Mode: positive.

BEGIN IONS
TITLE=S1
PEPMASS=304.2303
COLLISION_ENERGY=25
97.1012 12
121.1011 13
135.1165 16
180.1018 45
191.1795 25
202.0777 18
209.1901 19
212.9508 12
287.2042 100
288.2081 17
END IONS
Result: Losses from the precursor: NH3 to 287.2042. Fragments with one fitting formula: 97.1012 C7H13+. Observed at 950 s.

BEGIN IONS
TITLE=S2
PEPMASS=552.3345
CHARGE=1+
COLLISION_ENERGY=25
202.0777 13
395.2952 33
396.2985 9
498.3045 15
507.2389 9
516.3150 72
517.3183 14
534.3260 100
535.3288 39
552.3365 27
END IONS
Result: Losses from the precursor: 2 H2O to 516.3150, 3 H2O to 498.3045. Observed at 951 s.

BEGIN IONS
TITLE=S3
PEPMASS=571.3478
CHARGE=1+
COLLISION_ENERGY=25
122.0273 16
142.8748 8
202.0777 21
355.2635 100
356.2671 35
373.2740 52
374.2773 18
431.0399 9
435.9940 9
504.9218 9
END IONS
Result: Likely formula C30H50O10 ([M+H]+, ion C30H51O10+). Much of the strong signal is not assigned to this ion. Observed at 951 s.

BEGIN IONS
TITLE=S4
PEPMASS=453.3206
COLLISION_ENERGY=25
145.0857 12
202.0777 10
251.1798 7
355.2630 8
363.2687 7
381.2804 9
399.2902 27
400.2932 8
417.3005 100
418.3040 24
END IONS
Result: Ion formula probably C26H45O6+. Observed at 954 s.
Annotated peaks: 417.3005: C26H41O4+ (loss of 2 H2O); 399.2902: C26H39O3+ (loss of 3 H2O); 363.2687: C26H35O+ (loss of H10O5); 355.2630: C24H35O2+ (loss of C2H10O4); 145.0857: C7H13O3+

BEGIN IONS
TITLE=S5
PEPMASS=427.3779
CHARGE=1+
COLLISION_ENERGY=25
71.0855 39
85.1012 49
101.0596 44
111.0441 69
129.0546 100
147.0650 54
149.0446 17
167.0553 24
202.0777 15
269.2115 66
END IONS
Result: Ranked ion formulas (unconfirmed): C26H51O4+ (score 0.78, explains 64%). If right, neutral C26H50O4, [M+H]+. If C26H51O4+: fragment formulas: 269.2115 C16H29O3+, 147.0650 C6H11O4+, 129.0546 C6H9O3+, 111.0441 C6H7O2+, 101.0596 C5H9O2+, 85.1012 C6H13+, 71.0855 C5H11+. Observed at 959 s.

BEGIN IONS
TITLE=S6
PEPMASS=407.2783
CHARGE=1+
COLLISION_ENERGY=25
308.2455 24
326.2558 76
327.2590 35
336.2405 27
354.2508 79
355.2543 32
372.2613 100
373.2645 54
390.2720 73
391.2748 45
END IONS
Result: Composition C24H39O5+; not identified further. A better scan would help confirm this. Much of the strong signal is not assigned to this ion. Observed at 961 s.

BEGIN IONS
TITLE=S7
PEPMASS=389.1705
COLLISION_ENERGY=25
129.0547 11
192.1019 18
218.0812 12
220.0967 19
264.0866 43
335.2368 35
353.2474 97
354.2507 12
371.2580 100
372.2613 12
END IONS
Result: Fragments with one fitting formula: 129.0547 C6H9O3+. The spectrum may be mixed. Observed at 965 s.

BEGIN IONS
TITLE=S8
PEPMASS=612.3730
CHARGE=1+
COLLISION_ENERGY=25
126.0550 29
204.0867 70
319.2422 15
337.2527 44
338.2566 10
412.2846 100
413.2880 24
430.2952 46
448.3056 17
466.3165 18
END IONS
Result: Losses from the precursor: C6H10O4 to 466.3165. Fragments with one fitting formula: 126.0550 C6H8NO2+. Observed at 969 s.

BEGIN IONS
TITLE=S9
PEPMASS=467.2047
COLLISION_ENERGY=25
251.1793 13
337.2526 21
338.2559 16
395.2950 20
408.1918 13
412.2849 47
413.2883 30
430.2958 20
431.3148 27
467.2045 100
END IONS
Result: Unknown. The spectrum may be mixed. Observed at 971 s.

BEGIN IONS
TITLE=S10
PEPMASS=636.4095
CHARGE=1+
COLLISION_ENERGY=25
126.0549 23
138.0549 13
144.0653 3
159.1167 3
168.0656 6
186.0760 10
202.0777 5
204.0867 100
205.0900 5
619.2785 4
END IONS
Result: Ranked ion formulas (unconfirmed): C35H58NO9+ (score 0.79, explains 78%). If C35H58NO9+: main product ions: 204.0867 C8H14NO5+, 186.0760 C8H12NO4+, 168.0656 C8H10NO3+. Observed at 976 s.

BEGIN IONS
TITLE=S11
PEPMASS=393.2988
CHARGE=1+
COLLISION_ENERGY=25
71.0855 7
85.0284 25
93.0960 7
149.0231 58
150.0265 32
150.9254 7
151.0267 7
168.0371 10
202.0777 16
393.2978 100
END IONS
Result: Ion formula probably C22H42NaO4+. This ion alone may not settle the call. Observed at 980 s.

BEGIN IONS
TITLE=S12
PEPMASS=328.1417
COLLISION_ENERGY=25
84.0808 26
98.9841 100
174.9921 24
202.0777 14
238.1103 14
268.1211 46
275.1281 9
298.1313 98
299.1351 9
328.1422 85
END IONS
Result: Losses from the precursor: CH2O to 298.1313, C2H4O2 to 268.1211. Fragments with one fitting formula: 84.0808 C5H10N+. Ranked ion formulas (unconfirmed): C14H23N3O4P+ (score 0.36, explains 75%). Observed at 988 s.

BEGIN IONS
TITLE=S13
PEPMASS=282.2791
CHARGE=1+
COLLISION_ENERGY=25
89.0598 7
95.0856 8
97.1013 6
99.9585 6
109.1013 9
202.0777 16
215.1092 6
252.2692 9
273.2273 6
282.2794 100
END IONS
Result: Ion formula probably C18H36NO+. Observed at 995 s.

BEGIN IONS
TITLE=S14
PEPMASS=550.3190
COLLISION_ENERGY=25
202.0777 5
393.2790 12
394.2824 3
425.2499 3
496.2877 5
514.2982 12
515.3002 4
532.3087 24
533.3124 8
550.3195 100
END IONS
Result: Losses from the precursor: H2O to 532.3087, 2 H2O to 514.2982, 3 H2O to 496.2877. Observed at 1002 s.

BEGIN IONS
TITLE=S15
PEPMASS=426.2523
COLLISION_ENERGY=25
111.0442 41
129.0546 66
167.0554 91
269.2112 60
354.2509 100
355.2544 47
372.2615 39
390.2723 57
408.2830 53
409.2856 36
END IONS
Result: Fragments with one fitting formula: 129.0546 C6H9O3+, 111.0442 C6H7O2+. The spectrum may be mixed. Observed at 1011 s.

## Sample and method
Sample origin: Homo sapiens
Mass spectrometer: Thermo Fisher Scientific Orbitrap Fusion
Material: infant stool
Extract: methanol
Clinical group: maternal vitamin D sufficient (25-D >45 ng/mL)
Sample: chromatography: Reversed phase; Phenomenex Luna C18 (100 mm x 1 mm, 3-micron, 100 angstrom Pore); vitamin d status: High
Project: Maternal Vitamin D Status Influences Neuroactive Metabolites in Breast Milk and Shapes the Infant Gut Metabolome
Repository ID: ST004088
